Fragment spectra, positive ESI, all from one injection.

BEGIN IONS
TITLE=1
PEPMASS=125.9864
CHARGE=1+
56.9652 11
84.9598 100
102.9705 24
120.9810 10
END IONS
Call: Likely calcium adduct ion: CaC3H4NO2+. Estimated probability 0.65. RT = 10.7 min

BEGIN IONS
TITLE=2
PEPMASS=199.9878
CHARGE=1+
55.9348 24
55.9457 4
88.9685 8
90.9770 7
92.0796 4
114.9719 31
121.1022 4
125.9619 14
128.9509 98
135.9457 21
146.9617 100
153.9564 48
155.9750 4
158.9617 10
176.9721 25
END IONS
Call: Likely inorganic or metal-containing ion. Estimated probability 0.80. RT = 10.5 min

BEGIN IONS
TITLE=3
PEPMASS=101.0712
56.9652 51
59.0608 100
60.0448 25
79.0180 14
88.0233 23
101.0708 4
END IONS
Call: Ion formula probably C4H9N2O+. This ion alone may not settle the call. Estimated probability 0.69. RT = 10.6 min.
Annotated peaks: 101.0708 C4H9N2O+ precursor | 60.0448 C2H6NO+ | 59.0608 C2H7N2+

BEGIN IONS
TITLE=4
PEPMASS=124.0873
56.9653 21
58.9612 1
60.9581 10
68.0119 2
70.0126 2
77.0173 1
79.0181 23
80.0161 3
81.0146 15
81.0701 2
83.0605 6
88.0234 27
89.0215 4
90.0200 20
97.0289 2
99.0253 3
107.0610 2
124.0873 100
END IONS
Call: Ion formula probably C6H10N3+. This spectrum alone may not be enough to confirm it. RT = 10.7 min

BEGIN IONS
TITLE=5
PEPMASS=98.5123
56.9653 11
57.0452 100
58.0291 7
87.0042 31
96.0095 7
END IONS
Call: No annotation. RT = 10.6 min

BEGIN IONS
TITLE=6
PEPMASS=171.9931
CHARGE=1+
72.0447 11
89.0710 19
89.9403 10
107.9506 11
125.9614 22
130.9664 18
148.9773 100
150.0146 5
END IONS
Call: Likely inorganic or metal-containing ion. Estimated probability 0.80. RT = 10.4 min

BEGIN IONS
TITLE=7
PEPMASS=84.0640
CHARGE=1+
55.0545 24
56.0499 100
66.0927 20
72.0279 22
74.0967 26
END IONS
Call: C4H7N2+; most likely C4H6N2 as [M+H]+. No structure assigned. What was isolated is the M+1 isotope of that ion. Estimated probability 0.86. RT = 10.5 min

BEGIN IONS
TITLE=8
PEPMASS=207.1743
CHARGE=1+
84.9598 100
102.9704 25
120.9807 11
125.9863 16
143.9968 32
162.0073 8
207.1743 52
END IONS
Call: Ion formula probably C14H23O+. This spectrum alone may not be enough to confirm it. Some main peaks are unassigned, so the spectrum may be mixed. RT = 10.5 min

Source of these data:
Method: positive mode, data-dependent MS2, Q Exactive
Run type: pooled QC
Study: Metabolomics Workbench ST000288 - GNPS - Metabolomic profiling of AML Cell Lines
Keywords: Metabolomics Workbench, ST000288, In vitro study
Accession: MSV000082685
